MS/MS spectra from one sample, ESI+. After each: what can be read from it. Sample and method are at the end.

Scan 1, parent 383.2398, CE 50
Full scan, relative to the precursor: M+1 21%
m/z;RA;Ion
72.0808;801;C4H10N+
83.0605;528;C4H7N2+
84.0807;7529;C5H10N+
86.0961;299;
93.0446;260;
95.0603;509;C5H7N2+
110.0712;9379;C5H8N3+
129.1021;2303;C6H13N2O+
138.1278;285;
156.0767;9999;C6H10N3O2+
166.0618;294;
168.9179;216;
183.1494;355;
255.1456;818;C11H19N4O3+ (C6H12N2O lost)
301.7726;204;
383.2370;253;C17H31N6O4+ precursor
Annotation?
Tentatively CC(C)C(NC(=O)C(N)CCCCN)C(=O)NC(Cc1cnc[nH]1)C(=O)O or a related isomer (C17H30N6O4, [M+H]+). Likely class: Polypeptides. Retention time: 923 s.
Structure candidates for C17H30N6O4 [M+H]+, most likely first: CC(C)C(NC(=O)C(N)CCCCN)C(=O)NC(Cc1cnc[nH]1)C(=O)O: 0.62; something else: 0.38

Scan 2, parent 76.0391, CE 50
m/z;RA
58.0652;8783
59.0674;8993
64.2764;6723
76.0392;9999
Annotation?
Ion formula probably C2H6NO2+. Some main peaks are unassigned, so the spectrum may be mixed. Retention time: 924 s.

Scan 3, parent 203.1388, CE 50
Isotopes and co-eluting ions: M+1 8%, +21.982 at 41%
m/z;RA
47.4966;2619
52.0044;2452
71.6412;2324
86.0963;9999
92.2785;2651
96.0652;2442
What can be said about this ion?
Likely formula C9H18N2O3 ([M+H]+, ion C9H19N2O3+). Retention time: 927 s.

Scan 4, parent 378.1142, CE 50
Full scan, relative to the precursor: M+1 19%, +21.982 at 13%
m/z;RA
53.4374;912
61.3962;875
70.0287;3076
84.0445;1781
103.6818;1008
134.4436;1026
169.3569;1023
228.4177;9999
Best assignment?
Composition C13H20N3O10+; not identified further. A better scan would help confirm this. Some main peaks are unassigned, so the spectrum may be mixed. Retention time: 927 s.

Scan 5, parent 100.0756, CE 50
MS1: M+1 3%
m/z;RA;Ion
44.0131;252;CH2NO+ (C4H8 lost)
56.0495;1723;C3H6N+ (C2H4O lost)
76.3105;182;
83.1876;182;
100.0756;9999;C5H10NO+ precursor
What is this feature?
Composition C5H10NO+; not identified further. Retention time: 929 s.

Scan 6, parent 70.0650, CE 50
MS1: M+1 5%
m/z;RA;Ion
41.0385;81;C3H5+ (CH3N lost)
43.0541;93;C3H7+ (HCN lost)
68.0494;56;
70.0650;9999;C4H8N+ precursor
What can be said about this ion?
Composition C4H8N+; not identified further. Retention time: 930 s.

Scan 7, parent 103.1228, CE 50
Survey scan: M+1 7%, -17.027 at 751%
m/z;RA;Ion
48.0152;516;
56.0493;644;C3H6N+ (C2H9N lost)
69.0700;573;
86.0964;9999;C5H12N+ (NH3 lost)
Which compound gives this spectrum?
[M+H]+ of C5H14N2, probably Cadaverine, NCCCCCN. Likely class: Organonitrogen compounds. Retention time: 924 s.
Structure candidates for C5H14N2 [M+H]+, most likely first: Cadaverine, NCCCCCN: 0.86; something else: 0.14

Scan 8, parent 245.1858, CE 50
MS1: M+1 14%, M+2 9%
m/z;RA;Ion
69.0699;1036;C5H9+ (C7H16N2O3 lost)
70.0650;3010;C4H8N+ (C8H17NO3 lost)
84.0808;1116;C5H10N+ (C7H15NO3 lost)
86.0963;9999;C5H12N+ (C7H13NO3 lost)
129.1027;565;C6H13N2O+ (C6H12O2 lost)
196.1074;290;
What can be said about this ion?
Tentatively H-Leu-Ile-OH, CCC(C)C(NC(=O)C(N)CC(C)C)C(=O)O or a related isomer (C12H24N2O3, [M+H]+). Likely class: Carboxylic acids and derivatives. Retention time: 924 s.

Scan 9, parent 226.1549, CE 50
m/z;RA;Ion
70.0652;9999;C4H8N+ (C7H12N2O2 lost)
84.0809;4868;C5H10N+ (C6H10N2O2 lost)
87.0748;1567;
104.9099;2047;
125.0709;6352;C6H9N2O+ (C5H11NO lost)
134.1031;1999;
181.1329;1908;C10H17N2O+ (CH3NO lost)
190.2183;1837;
209.1282;8295;C11H17N2O2+ (NH3 lost)
Identity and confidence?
Likely formula C11H19N3O2 ([M+H]+, ion C11H20N3O2+). Likely class: Carboxylic acids and derivatives. The spectrum may be mixed. Retention time: 926 s.
Structure candidates for C11H19N3O2 [M+H]+, most likely first: NCCCCC1NC(=O)C2CCCN2C1=O: 0.30; something else: 0.70

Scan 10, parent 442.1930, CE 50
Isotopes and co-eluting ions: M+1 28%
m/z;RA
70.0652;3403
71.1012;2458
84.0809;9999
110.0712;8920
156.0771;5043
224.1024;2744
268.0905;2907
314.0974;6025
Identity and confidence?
Fragments with one fitting formula: 156.0771 C6H10N3O2+, 110.0712 C5H8N3+, 84.0809 C5H10N+, 70.0652 C4H8N+. Possible markers: 110.0712 (histidine immonium), 84.0809 (lysine or pipecolate immonium), 70.0652 (proline immonium). Formula candidates: C18H28N5O8+, score 0.32. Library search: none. Retention time: 924 s.

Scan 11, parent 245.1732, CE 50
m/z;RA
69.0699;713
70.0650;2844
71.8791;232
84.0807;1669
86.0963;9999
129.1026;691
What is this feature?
Fragments with one fitting formula: 86.0963 C5H12N+, 84.0807 C5H10N+, 70.0650 C4H8N+, 69.0699 C5H9+. Possible markers: 86.0963 (leucine or isoleucine immonium), 84.0807 (lysine or pipecolate immonium), 70.0650 (proline immonium). No formula scored well. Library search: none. The spectrum may be mixed. Retention time: 923 s.

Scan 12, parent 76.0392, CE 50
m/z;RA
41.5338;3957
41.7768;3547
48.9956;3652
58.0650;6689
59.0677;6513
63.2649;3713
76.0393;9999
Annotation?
Ion formula probably C2H6NO2+. Some main peaks are unassigned, so the spectrum may be mixed. Retention time: 929 s.

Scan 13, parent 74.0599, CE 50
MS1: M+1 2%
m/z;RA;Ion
46.0651;805;C2H8N+ (CO lost)
56.0494;7753;C3H6N+ (H2O lost)
57.0334;3969;C3H5O+ (NH3 lost)
57.0699;458;
59.6295;359;
74.0599;9999;C3H8NO+ precursor
What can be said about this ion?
Likely formula C3H7NO ([M+H]+, ion C3H8NO+). Retention time: 926 s.
Structure candidates for C3H7NO [M+H]+, most likely first: Aminoacetone, CC(=O)CN: 0.39; Propanamide, CCC(N)=O: 0.09; 2-aminoprop-2-en-1-ol, C=C(N)CO: 0.03; something else: 0.49

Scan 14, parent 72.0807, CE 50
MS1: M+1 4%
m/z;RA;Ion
55.0541;7987;C4H7+ (NH3 lost)
57.0572;1062;
72.0807;9999;C4H10N+ precursor
Which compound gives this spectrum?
Composition C4H10N+; not identified further. May be an in-source fragment. Retention time: 930 s.

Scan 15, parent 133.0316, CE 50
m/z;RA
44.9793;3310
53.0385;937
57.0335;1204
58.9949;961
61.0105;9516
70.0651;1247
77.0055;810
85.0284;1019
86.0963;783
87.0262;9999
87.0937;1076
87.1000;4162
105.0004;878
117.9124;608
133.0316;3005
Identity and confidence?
Mass differences fit CH2O2 to 87.0262. Fragments with one fitting formula: 85.0284 C4H5O2+, 57.0335 C3H5O+, 53.0385 C4H5+. No formula scored well. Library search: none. The spectrum may be mixed. Retention time: 924 s.

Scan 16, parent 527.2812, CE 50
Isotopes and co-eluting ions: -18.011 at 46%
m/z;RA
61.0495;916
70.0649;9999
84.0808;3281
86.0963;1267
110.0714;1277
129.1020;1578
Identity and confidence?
Fragments with one fitting formula: 129.1020 C6H13N2O+, 110.0714 C5H8N3+, 86.0963 C5H12N+, 84.0808 C5H10N+, 70.0649 C4H8N+. Possible markers: 84.0808 (lysine or pipecolate immonium), 70.0649 (proline immonium). Formula candidates: C23H39N6O8+, score 0.12. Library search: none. Retention time: 930 s.

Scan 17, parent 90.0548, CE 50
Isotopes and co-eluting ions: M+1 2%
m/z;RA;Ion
44.0494;9999;C2H6N+ (CH2O2 lost)
72.0808;287;
90.0550;446;C3H8NO2+ precursor
Which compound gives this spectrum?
[M+H]+ of C3H7NO2; best candidate, uncertain: Alanine, CC(N)C(=O)O. Likely class: Carboxylic acids and derivatives. Retention time: 923 s.
Structure candidates for C3H7NO2 [M+H]+, most likely first: Alanine, CC(N)C(=O)O: 0.51; Sarcosine, CNCC(=O)O: 0.13; something else: 0.36

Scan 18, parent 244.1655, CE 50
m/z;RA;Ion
70.0650;9999;C4H8N+ (C7H14N2O3 lost)
84.0808;3567;C5H10N+ (C6H12N2O3 lost)
84.7466;620;
107.4583;584;
175.1216;673;
228.4125;1732;
What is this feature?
Ion formula probably C11H22N3O3+. Likely class: Carboxylic acids and derivatives. The spectrum may be mixed. Retention time: 930 s.
Structure candidates for C11H21N3O3 [M+H]+, most likely first: prolyllysine, NCCCCC(NC(=O)C1CCCN1)C(=O)O: 0.44; something else: 0.56

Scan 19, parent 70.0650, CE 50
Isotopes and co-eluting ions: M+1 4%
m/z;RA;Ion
41.0384;50;C3H5+ (CH3N lost)
43.0541;97;C3H7+ (HCN lost)
68.0495;59;
70.0650;9999;C4H8N+ precursor
Which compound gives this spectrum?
Composition C4H8N+; not identified further. Retention time: 925 s.

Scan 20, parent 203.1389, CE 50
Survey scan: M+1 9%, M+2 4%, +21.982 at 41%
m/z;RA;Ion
60.5690;616;
84.0807;9999;C5H10N+ (C4H9NO3 lost)
143.8188;604;
185.2516;578;
194.1584;625;
What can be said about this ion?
Composition C9H19N2O3+; not identified further. Likely class: Carboxylic acids and derivatives. Retention time: 922 s.

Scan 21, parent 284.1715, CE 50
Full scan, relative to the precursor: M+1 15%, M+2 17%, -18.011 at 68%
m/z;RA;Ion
69.1291;1296;
84.0808;3086;C5H10N+
110.0712;9999;C5H8N3+ (C7H14N2O3 lost)
156.0771;4333;C6H10N3O2+ (C6H12N2O lost)
214.4798;1442;
228.4089;4045;
Annotation?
[M+H]+ of C12H21N5O3; probably lysylhistidine, NCCCCC(N)C(=O)NC(Cc1cnc[nH]1)C(=O)O or a near isomer. Likely class: Carboxylic acids and derivatives. Retention time: 926 s.
Structure candidates for C12H21N5O3 [M+H]+, most likely first: lysylhistidine, NCCCCC(N)C(=O)NC(Cc1cnc[nH]1)C(=O)O: 0.72; something else: 0.28

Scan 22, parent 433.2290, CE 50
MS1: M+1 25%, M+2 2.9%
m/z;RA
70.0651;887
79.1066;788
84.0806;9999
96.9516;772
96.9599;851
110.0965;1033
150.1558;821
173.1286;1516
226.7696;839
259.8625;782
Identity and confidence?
Fragments with one fitting formula: 173.1286 C8H17N2O2+, 110.0965 C7H12N+, 84.0806 C5H10N+, 70.0651 C4H8N+. Possible markers: 84.0806 (lysine or pipecolate immonium). Formula candidates: C18H33N4O8+, score 0.22. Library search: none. Retention time: 928 s.

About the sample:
Mass spectrometer: Thermo Orbitrap Exploris 240
Run type: pooled QC
Sample: material: Bacterial cells
Dataset: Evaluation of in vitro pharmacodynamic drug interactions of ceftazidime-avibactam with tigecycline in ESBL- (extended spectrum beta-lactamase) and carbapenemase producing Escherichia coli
